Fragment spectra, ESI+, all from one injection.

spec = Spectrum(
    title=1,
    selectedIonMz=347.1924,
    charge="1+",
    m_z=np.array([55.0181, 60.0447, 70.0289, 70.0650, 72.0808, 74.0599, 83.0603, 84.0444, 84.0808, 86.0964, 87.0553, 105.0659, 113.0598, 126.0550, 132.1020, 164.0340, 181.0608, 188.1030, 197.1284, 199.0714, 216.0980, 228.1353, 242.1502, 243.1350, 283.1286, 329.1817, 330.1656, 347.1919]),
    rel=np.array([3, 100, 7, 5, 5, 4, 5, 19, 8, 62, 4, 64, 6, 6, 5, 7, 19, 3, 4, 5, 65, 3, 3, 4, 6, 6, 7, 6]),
    label=["", "C2H6NO+", "C3H4NO+", "C4H8N+", "C4H10N+", "", "C4H7N2+", "C4H6NO+", "C5H10N+", "C5H12N+", "", "C3H9N2O2+", "C6H9O2+", "C6H8NO2+", "C6H14NO2+", "C8H6NO3+", "C8H9N2O3+", "", "C10H17N2O2+", "C8H11N2O4+", "C8H14N3O4+", "", "", "C11H19N2O4+", "C13H19N2O5+", "C14H25N4O5+", "C14H24N3O6+", "precursor"]
)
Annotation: Ion C14H27N4O6+, likely [M+H]+ of C14H26N4O6; structure open. Class: Carboxylic acids and derivatives. Confidence 1.00. Elutes at 1.1 min.
Possible structures for C14H26N4O6 [M+H]+ (probability): Ser-Gln-Leu, CC(C)CC(NC(=O)C(CCC(N)=O)NC(=O)C(N)CO)C(=O)O 0.27 | Ser-Gln-Ile, CCC(C)C(NC(=O)C(CCC(N)=O)NC(=O)C(N)CO)C(=O)O 0.08 | not listed 0.65

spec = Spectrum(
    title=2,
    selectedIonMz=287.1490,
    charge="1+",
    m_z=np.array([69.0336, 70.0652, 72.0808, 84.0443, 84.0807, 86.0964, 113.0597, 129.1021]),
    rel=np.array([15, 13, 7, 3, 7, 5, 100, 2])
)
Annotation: Low-mass fragments fit 113.0597 C6H9O2+, 84.0807 C5H10N+, 72.0808 C4H10N+, 70.0652 C4H8N+, 69.0336 C4H5O+. Elutes at 1.1 min.

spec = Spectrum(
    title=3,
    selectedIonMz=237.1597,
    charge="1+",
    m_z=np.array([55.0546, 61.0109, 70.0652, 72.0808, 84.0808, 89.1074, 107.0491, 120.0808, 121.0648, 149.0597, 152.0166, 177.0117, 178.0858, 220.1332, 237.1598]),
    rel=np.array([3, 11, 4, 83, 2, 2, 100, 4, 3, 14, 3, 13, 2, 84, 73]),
    label=["", "", "", "C4H10N+", "", "", "C7H7O+ hydroxybenzyl", "C8H10N+", "", "C9H9O2+", "", "", "", "C13H18NO2+", "precursor"]
)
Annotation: [M+H]+ of C13H20N2O2, probably N-(4-aminobutyl)-3-(4-hydroxyphenyl)propanimidic acid, NCCCCNC(=O)CCc1ccc(O)cc1. Confidence 0.71. Elutes at 1.1 min.
Possible structures for C13H20N2O2 [M+H]+ (probability): N-(4-aminobutyl)-3-(4-hydroxyphenyl)propanimidic acid, NCCCCNC(=O)CCc1ccc(O)cc1 0.71 | not listed 0.29

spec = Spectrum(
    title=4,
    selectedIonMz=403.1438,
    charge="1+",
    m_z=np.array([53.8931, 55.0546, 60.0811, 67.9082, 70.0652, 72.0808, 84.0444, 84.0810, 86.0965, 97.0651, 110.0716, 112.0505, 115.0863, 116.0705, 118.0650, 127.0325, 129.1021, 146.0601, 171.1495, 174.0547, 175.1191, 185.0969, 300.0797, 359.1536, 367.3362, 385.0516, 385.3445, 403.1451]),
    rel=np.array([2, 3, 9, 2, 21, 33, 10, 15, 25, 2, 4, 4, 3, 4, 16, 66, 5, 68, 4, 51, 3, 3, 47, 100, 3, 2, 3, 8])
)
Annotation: Neutral losses: CO2 to 359.1536. Low-mass fragments fit 129.1021 C6H13N2O+, 118.0650 C8H8N+, 86.0965 C5H12N+, 84.0810 C5H10N+, 84.0444 C4H6NO+, 72.0808 C4H10N+, 70.0652 C4H8N+, 60.0811 C3H10N+. Often a marker: 86.0965 (leucine or isoleucine immonium), 84.0810 (lysine or pipecolate immonium), 70.0652 (proline immonium); isomers are possible. Candidate ion formulas, none certain: C19H23N4O4S+ 0.40. Elutes at 1.2 min.

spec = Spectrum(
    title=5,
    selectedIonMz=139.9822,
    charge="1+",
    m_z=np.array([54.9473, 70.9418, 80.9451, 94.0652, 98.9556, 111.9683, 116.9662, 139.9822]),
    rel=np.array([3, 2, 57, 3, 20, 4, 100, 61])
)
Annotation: Reads as inorganic or metal-containing ion. Confidence 0.80. Elutes at 1.1 min.

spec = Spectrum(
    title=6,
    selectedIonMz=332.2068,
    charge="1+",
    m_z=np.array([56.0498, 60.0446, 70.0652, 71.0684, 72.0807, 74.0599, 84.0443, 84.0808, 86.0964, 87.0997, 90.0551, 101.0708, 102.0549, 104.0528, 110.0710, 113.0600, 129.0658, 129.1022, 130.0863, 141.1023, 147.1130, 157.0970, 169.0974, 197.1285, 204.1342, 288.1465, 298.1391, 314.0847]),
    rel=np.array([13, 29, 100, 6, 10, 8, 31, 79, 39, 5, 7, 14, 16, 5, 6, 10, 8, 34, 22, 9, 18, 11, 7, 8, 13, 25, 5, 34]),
    label=["C3H6N+", "C2H6NO+", "C4H8N+", "", "C4H10N+", "C3H8NO+", "C4H6NO+", "C5H10N+", "C5H12N+", "", "C3H8NO2+", "", "C4H8NO2+", "", "", "C6H9O2+", "", "", "C6H12NO2+", "", "", "", "", "", "", "", "", ""]
)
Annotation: Ion C16H30NO6+, likely [M+H]+ of C16H29NO6; structure open. A better scan would help confirm this. Confidence 0.76. Elutes at 1.1 min.
Possible structures for C16H29NO6 [M+H]+ (probability): 3-hydroxyundecanoyl glutamic acid, CCCCCCCCC(O)CC(=O)NC(CCC(=O)O)C(=O)O (in silico) 0.12 | not listed 0.88

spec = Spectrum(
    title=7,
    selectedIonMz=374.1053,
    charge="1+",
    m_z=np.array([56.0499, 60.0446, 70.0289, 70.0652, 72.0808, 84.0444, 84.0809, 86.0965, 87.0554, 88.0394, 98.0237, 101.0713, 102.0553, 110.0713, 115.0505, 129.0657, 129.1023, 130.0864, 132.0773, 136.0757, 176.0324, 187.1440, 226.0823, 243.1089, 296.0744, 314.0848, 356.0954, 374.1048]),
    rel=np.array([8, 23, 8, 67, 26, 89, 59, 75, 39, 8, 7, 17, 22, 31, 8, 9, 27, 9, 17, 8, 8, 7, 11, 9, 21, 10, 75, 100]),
    label=["C3H6N+", "C2H6NO+", "C3H4NO+", "C4H8N+", "C4H10N+", "C4H6NO+", "C5H10N+", "C5H12N+", "", "C3H6NO2+", "C4H4NO2+", "", "C4H8NO2+", "", "", "", "", "C6H12NO2+", "", "C8H10NO+", "C7H7NNaO3+", "", "", "", "C11H15NNaO7+", "C11H17NNaO8+", "C13H19NNaO9+", "precursor"]
)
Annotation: Ion C13H21NNaO10+, likely [M+Na]+ of C13H21NO10; structure open. A better scan would help confirm this. Confidence 0.90. Elutes at 1.2 min.
Possible structures for C13H21NO10 [M+Na]+ (probability): N-Acetyl-9-O-acetylneuraminic acid, CC(=O)NC1C(O)CC(O)(C(=O)O)OC1C(O)C(O)COC(C)=O 0.13 | CC(=O)NC1C(OC(C)=O)CC(O)(C(=O)O)OC1C(O)C(O)CO 0.12 | 7-O-Acetyl-N-acetylneuraminic acid, CC(=O)NC1C(O)CC(O)(C(=O)O)OC1C(OC(C)=O)C(O)CO 0.06 | CC(=O)NC1C(O)CC(O)(C(=O)O)OC1C(O)C(CO)OC(C)=O 0.03 | not listed 0.66

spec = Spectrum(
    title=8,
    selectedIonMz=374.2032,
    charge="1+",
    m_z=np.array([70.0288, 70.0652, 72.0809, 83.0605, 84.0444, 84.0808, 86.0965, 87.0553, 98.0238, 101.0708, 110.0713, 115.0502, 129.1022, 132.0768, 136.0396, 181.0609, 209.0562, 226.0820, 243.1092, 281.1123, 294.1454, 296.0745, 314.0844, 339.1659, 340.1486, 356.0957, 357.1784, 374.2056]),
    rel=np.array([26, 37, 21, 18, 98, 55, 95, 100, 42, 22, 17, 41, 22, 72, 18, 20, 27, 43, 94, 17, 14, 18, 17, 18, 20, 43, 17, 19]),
    label=["C3H4NO+", "C4H8N+", "C4H10N+", "C4H7N2+", "C4H6NO+", "C5H10N+", "C5H12N+", "C3H7N2O+", "C4H4NO2+", "C4H9N2O+", "C5H8N3+", "C4H7N2O2+", "C6H13N2O+", "C4H10N3O2+", "C7H6NO2+", "C8H9N2O3+", "", "C9H12N3O4+", "C9H15N4O4+", "C13H17N2O5+", "C14H20N3O4+", "", "", "C15H23N4O5+", "", "", "", "precursor"]
)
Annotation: [M+H]+ of C15H27N5O6; a weak lead is Asn-Gln-Ile, CCC(C)C(NC(=O)C(CCC(N)=O)NC(=O)C(N)CC(N)=O)C(=O)O or something close to it. Class: Polypeptides. Confidence 0.51. Elutes at 1.1 min.
Possible structures for C15H27N5O6 [M+H]+ (probability): Asn-Gln-Ile, CCC(C)C(NC(=O)C(CCC(N)=O)NC(=O)C(N)CC(N)=O)C(=O)O 0.20 | Asn-Gln-Leu, CC(C)CC(NC(=O)C(CCC(N)=O)NC(=O)C(N)CC(N)=O)C(=O)O 0.11 | not listed 0.69

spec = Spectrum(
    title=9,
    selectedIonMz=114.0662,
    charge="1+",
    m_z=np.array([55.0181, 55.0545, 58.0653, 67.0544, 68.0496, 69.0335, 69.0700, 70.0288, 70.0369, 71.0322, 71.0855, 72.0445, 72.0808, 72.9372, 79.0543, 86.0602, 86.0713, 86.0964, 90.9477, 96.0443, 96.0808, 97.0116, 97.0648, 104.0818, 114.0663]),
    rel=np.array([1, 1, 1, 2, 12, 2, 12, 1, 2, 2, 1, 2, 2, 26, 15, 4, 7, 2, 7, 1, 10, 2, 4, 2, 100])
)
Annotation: Composition C4H8N3O+; not identified further. Elutes at 1.2 min.

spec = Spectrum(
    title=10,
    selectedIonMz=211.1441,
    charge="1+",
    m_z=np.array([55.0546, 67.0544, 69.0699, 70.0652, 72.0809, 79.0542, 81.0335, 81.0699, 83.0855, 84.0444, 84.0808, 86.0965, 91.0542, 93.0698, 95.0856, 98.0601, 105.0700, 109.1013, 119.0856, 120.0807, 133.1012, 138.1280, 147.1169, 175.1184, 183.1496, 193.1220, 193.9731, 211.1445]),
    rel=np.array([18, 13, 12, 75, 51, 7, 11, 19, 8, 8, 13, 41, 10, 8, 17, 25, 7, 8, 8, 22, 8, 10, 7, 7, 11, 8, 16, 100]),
    label=["C4H7+", "C5H7+", "C5H9+", "C4H8N+", "C4H10N+", "C6H7+", "C5H5O+", "C6H9+", "C6H11+", "C4H6NO+", "C5H10N+", "C5H12N+", "C7H7+", "C7H9+", "C7H11+", "C5H8NO+", "C8H9+", "C8H13+", "C9H11+", "C8H10N+", "C10H13+", "C9H16N+", "", "", "C10H19N2O+", "", "", "precursor"]
)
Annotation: Likely Cyclo(proline-leucine), CC(C)CC1NC(=O)C2CCCN2C1=O or a close isomer (C11H18N2O2, [M+H]+). Class: Carboxylic acids and derivatives. Confidence 0.84. Elutes at 1.1 min.
Possible structures for C11H18N2O2 [M+H]+ (probability): Cyclo(proline-leucine), CC(C)CC1NC(=O)C2CCCN2C1=O 0.35 | not listed 0.65

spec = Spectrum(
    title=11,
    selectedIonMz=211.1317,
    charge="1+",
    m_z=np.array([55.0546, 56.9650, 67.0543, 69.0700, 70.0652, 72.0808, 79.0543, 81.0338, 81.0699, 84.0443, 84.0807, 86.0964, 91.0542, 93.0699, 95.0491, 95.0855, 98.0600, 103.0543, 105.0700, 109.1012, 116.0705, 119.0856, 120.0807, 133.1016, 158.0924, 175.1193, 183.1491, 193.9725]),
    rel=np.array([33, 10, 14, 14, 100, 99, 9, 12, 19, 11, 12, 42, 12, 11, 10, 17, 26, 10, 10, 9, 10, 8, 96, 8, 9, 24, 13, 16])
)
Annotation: Low-mass fragments fit 158.0924 C6H12N3O2+, 133.1016 C10H13+, 119.0856 C9H11+, 109.1012 C8H13+, 105.0700 C8H9+, 95.0855 C7H11+, 95.0491 C6H7O+, 93.0699 C7H9+, 91.0542 C7H7+, 86.0964 C5H12N+, 81.0699 C6H9+, 81.0338 C5H5O+, 79.0543 C6H7+, 72.0808 C4H10N+, 69.0700 C5H9+, 67.0543 C5H7+, 55.0546 C4H7+. Often a marker: 86.0964 (leucine or isoleucine immonium); isomers are possible. Elutes at 1.2 min.

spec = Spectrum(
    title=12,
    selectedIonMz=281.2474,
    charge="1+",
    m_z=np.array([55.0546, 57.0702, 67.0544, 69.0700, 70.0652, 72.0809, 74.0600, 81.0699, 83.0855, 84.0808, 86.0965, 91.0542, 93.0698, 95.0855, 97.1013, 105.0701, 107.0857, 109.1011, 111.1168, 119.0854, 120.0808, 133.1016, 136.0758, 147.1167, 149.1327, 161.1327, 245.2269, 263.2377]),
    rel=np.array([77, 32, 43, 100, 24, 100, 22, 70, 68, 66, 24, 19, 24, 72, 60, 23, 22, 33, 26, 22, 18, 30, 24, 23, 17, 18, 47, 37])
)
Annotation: Neutral losses: H2O to 263.2377, 2 H2O to 245.2269. Low-mass fragments fit 149.1327 C11H17+, 111.1168 C8H15+, 109.1011 C8H13+, 107.0857 C8H11+, 97.1013 C7H13+, 95.0855 C7H11+, 93.0698 C7H9+, 83.0855 C6H11+, 81.0699 C6H9+, 74.0600 C3H8NO+, 72.0809 C4H10N+, 70.0652 C4H8N+, 69.0700 C5H9+, 67.0544 C5H7+, 57.0702 C4H9+, 55.0546 C4H7+. Often a marker: 70.0652 (proline immonium); isomers are possible. Elutes at 1.2 min.

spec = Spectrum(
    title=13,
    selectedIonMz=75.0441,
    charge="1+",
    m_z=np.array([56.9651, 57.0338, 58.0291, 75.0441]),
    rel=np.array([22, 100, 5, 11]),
    label=["", "C3H5O+", "", "precursor"]
)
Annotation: Ion C3H7O2+, likely [M+H]+ of C3H6O2; structure open. Confidence 0.98. Elutes at 1.2 min.
Possible structures (probability): propionate, CCC(=O)O as [M+H]+ 0.21 | Reuterin, O=CCCO as [M+H]+ 0.13 | Hydroxyacetone, CC(=O)CO as [M+H]+ 0.11 | Glycerol, OCC(O)CO as [M+H-H2O]+ 0.05 | not listed 0.50

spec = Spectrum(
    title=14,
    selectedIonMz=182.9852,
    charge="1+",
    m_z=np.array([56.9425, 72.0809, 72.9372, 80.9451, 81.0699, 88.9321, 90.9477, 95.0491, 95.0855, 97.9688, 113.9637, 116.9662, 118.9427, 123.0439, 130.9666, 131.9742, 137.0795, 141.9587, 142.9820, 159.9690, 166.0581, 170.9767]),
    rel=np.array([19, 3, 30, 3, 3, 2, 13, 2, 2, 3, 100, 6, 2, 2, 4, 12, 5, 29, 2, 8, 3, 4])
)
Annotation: Reads as inorganic or metal-containing ion. Confidence 0.80. Elutes at 1.1 min.

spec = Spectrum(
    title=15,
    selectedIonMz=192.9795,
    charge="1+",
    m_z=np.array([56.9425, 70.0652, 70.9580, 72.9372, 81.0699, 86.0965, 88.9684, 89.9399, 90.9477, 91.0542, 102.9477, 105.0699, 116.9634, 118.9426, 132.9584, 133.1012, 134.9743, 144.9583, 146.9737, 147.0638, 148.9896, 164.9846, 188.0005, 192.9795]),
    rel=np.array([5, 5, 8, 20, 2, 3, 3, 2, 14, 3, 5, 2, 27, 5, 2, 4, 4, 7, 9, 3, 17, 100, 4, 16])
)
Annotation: Reads as iron adduct ion (FeC4H9O5+). Confidence 0.93. Elutes at 1.2 min.

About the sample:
Mass spectrometer: Q Exactive
Study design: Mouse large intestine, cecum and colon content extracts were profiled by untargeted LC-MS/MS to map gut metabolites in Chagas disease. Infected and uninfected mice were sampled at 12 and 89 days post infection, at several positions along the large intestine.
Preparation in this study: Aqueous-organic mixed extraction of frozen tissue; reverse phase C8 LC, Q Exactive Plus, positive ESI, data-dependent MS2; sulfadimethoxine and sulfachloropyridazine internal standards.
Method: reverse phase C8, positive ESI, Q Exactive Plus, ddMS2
Run type: pooled QC
Project: Mice GIMap Large-Intestine Positive
